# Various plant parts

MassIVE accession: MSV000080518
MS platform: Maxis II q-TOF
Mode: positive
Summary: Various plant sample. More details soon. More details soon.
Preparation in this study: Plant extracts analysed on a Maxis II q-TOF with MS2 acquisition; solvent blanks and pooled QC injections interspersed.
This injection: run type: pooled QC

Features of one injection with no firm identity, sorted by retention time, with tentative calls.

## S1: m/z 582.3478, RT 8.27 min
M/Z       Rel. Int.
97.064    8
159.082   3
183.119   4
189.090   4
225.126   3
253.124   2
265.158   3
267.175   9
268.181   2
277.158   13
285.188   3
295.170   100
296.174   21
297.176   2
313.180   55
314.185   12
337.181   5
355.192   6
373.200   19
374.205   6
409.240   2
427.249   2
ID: Likely formula C34H44O7 ([M+NH4]+, ion C34H48NO7+). This scan alone may not settle the call.
Peak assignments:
- 373.200: C22H29O5+
- 355.192: C22H27O4+
- 337.181: C22H25O3+
- 313.180: C20H25O3+
- 295.170: C20H23O2+
- 277.158: C20H21O+
- 267.175: C19H23O+
- 97.064: C6H9O+

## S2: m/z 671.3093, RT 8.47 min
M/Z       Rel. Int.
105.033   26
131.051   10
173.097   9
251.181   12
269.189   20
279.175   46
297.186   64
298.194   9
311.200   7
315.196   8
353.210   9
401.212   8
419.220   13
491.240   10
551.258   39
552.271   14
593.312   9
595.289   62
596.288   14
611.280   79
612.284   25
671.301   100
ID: Best ion formula, uncertain: C36H47O12+.
Peak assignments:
- 671.301: C36H47O12+ precursor
- 611.280: C34H43O10+ loss of C2H4O2
- 595.289: C34H43O9+ loss of C2H4O3
- 593.312: C35H45O8+ loss of CH2O4
- 551.258: C32H39O8+
- 491.240: C30H35O6+
- 419.220: C27H31O4+
- 353.210: C23H29O3+
- 315.196: C20H27O3+
- 311.200: C21H27O2+
- 297.186: C20H25O2+
- 279.175: C20H23O+
- 269.189: C19H25O+
- 251.181: C19H23+
- 173.097: C12H13O+
- 105.033: C7H5O+

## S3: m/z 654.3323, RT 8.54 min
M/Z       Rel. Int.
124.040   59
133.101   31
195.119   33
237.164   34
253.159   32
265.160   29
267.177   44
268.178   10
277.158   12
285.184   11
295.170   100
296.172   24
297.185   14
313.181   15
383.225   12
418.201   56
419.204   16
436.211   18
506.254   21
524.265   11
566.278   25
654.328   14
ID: Likely formula C37H48O10 ([M+H]+, ion C37H49O10+). The selected precursor is its M+1 isotope peak.
